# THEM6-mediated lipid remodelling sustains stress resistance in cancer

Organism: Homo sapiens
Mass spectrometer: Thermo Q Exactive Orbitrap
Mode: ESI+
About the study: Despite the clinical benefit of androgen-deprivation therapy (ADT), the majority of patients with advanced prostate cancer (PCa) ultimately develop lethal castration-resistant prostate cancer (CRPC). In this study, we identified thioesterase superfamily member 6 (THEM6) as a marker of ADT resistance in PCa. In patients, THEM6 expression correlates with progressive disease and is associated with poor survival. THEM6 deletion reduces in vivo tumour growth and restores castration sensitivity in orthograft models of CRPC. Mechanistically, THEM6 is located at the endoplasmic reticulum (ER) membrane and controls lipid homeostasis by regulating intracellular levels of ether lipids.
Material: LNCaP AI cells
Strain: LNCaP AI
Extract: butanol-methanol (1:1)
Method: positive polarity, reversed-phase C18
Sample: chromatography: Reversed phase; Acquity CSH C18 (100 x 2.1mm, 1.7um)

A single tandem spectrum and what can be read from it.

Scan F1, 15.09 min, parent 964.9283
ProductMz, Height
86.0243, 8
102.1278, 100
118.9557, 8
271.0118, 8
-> Ion formula probably C61H122NO6+. Confidence 0.88.
